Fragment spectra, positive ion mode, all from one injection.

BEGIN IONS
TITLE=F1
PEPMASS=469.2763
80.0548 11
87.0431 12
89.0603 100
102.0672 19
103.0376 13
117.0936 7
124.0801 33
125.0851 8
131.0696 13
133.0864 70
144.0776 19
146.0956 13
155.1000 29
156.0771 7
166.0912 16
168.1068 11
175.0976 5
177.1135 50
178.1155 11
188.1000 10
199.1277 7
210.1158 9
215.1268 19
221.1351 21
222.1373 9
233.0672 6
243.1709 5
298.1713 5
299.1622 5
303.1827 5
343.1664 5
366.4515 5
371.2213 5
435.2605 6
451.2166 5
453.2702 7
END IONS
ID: Tentative composition C25H41O8+. A better scan would help confirm this. Retention 3.7 min.
Peaks:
- 87.0431: C4H7O2+
- 89.0603: C4H9O2+
- 131.0696: C6H11O3+
- 215.1268: C11H19O4+
- 371.2213: C23H31O4+ loss of C2H10O4

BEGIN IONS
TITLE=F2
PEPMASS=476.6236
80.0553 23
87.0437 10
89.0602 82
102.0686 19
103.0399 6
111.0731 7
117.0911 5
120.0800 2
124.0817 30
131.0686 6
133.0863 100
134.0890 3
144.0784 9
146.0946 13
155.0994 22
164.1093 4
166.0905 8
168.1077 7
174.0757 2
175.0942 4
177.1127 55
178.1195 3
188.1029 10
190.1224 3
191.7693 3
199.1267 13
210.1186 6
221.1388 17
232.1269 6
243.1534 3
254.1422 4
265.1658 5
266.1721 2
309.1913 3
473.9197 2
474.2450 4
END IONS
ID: Fragments with one fitting formula: 117.0911 C6H13O2+, 89.0602 C4H9O2+, 87.0437 C4H7O2+. No confident formula. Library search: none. Retention 3.7 min.

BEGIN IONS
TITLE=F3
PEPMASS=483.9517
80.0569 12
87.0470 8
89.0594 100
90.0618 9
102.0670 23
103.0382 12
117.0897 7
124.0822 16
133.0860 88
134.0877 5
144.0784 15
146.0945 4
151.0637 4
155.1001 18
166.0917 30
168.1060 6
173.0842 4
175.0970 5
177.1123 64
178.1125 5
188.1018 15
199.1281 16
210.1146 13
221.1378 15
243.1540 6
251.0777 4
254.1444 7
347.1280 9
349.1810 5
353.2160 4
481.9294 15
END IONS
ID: Fragments with one fitting formula: 103.0382 C4H7O3+, 89.0594 C4H9O2+. No confident formula. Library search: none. Retention 3.7 min.

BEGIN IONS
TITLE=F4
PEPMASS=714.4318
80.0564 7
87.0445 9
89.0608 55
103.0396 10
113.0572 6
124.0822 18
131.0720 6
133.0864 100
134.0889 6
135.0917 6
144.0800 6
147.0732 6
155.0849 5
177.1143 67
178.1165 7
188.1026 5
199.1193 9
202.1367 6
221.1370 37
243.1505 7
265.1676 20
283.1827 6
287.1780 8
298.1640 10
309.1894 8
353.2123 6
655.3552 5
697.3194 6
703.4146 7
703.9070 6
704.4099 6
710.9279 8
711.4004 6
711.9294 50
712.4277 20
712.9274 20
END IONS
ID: Fragments with one fitting formula: 155.0849 C12H11+, 144.0800 C10H10N+, 103.0396 C4H7O3+, 87.0445 C4H7O2+. No confident formula. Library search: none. Retention 3.7 min.

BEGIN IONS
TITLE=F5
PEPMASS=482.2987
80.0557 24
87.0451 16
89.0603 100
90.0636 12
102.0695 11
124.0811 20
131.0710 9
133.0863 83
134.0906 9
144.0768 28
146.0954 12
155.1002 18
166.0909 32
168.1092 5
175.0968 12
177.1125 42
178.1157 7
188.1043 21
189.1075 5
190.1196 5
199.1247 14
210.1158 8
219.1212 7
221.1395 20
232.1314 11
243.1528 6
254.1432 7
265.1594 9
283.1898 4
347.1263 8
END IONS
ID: Fragments with one fitting formula: 146.0954 C10H12N+, 131.0710 C6H11O3+, 89.0603 C4H9O2+. No confident formula. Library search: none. Retention 3.8 min.

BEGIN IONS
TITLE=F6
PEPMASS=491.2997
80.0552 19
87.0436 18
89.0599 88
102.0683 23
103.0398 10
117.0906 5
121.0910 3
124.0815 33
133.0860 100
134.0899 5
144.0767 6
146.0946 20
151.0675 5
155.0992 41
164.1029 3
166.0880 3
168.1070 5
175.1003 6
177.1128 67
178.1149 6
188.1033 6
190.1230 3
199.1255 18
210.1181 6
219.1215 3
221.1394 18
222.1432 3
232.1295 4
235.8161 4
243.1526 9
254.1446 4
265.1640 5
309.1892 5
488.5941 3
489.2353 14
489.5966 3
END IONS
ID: Tentative composition C28H43O7+. A better scan would help confirm this. Retention 3.8 min.
Peaks:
- 87.0436: C4H7O2+
- 103.0398: C4H7O3+
- 117.0906: C6H13O2+
- 265.1640: C12H25O6+
- 309.1892: C14H29O7+ loss of C14H14

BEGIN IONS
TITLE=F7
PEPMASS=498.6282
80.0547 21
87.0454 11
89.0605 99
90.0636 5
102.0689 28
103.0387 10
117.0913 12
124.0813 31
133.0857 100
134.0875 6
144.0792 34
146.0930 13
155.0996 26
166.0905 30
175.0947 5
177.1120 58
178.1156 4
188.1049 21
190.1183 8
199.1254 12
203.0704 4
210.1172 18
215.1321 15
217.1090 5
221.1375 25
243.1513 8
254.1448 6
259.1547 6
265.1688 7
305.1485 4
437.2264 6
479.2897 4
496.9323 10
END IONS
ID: Fragments with one fitting formula: 117.0913 C6H13O2+, 103.0387 C4H7O3+, 89.0605 C4H9O2+. No confident formula. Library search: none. Retention 3.8 min.

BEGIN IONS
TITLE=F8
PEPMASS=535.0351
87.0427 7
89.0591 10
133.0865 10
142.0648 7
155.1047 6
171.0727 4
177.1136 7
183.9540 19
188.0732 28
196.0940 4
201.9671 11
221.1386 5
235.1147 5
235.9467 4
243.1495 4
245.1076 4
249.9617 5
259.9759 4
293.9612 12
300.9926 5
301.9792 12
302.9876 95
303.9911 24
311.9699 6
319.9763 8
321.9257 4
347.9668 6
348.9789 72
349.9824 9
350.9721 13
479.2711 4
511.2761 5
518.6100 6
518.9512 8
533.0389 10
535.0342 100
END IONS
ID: Fragments with one fitting formula: 142.0648 C10H8N+, 89.0591 C4H9O2+. No confident formula. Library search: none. Retention 3.8 min.

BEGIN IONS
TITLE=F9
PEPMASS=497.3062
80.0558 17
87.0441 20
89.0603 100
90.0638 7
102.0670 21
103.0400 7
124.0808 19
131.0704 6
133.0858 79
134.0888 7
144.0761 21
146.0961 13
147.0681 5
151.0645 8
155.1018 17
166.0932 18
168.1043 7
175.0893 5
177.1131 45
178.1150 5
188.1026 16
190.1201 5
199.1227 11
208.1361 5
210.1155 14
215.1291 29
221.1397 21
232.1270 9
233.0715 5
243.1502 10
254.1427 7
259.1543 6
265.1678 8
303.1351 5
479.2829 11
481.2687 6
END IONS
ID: Fragments with one fitting formula: 146.0961 C10H12N+, 144.0761 C5H10N3O2+, 131.0704 C6H11O3+, 89.0603 C4H9O2+, 87.0441 C4H7O2+. No confident formula. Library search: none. Retention 3.8 min.

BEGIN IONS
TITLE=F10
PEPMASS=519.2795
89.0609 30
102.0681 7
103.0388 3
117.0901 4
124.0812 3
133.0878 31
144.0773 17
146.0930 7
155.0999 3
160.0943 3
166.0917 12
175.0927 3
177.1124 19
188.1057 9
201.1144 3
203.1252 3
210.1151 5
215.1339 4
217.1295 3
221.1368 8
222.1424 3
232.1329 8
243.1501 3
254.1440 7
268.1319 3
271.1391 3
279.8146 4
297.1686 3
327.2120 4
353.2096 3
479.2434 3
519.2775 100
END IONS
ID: Tentative composition C25H43O11+. A better scan would help confirm this. Retention 3.8 min.

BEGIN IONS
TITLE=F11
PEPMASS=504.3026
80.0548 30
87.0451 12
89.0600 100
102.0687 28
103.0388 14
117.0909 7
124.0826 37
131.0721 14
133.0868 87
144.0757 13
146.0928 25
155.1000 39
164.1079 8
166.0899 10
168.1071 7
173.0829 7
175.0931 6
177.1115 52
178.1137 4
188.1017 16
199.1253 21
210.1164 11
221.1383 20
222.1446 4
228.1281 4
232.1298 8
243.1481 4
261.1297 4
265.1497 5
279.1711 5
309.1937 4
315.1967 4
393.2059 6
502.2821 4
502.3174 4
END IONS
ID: The ion is C21H46NO12+. A better scan would help confirm this. Retention 3.8 min.

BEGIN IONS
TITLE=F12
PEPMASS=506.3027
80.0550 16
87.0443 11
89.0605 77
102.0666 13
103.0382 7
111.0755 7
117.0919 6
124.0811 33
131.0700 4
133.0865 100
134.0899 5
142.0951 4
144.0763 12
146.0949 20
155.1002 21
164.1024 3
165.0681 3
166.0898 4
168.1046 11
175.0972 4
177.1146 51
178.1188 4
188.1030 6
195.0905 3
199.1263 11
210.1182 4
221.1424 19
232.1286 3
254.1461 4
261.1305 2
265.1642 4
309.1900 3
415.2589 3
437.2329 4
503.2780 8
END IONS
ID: Fragments with one fitting formula: 103.0382 C4H7O3+, 89.0605 C4H9O2+, 87.0443 C4H7O2+. No confident formula. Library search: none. Retention 3.8 min.

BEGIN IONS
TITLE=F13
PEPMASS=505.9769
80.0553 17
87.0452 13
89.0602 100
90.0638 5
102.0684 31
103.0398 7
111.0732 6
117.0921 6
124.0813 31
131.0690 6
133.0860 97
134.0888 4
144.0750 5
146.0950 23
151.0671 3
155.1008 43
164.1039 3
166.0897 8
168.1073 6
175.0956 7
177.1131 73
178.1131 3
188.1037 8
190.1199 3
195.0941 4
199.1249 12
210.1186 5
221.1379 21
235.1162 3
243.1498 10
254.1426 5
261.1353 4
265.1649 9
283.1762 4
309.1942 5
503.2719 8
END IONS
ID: Fragments with one fitting formula: 89.0602 C4H9O2+. No confident formula. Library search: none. Retention 3.8 min.

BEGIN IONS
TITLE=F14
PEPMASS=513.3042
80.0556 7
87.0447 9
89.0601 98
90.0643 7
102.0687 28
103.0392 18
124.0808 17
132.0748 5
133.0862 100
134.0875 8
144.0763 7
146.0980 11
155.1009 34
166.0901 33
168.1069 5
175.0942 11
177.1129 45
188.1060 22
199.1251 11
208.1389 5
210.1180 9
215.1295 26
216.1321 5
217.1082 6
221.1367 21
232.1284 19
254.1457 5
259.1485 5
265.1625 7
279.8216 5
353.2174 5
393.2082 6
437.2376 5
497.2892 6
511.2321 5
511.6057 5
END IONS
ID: Fragments with one fitting formula: 103.0392 C4H7O3+, 89.0601 C4H9O2+, 87.0447 C4H7O2+. No confident formula. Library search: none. Retention 3.8 min.

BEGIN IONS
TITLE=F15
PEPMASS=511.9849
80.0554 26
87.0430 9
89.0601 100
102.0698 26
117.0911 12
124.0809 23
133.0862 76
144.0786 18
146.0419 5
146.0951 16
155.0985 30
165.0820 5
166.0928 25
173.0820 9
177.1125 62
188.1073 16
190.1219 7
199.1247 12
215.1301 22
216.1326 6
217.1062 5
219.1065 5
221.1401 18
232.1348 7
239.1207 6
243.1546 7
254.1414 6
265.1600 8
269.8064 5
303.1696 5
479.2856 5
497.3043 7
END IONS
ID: Fragments with one fitting formula: 117.0911 C6H13O2+, 89.0601 C4H9O2+, 87.0430 C4H7O2+. No confident formula. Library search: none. Retention 3.8 min.

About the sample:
Source: Homo sapiens
Instrument: maXis
Study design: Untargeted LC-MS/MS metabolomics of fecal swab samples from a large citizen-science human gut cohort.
Clinical group: unhealthy (not otherwise specified)
Extract: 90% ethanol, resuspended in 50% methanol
Material: feces
Project: AmericanGut3K dataset
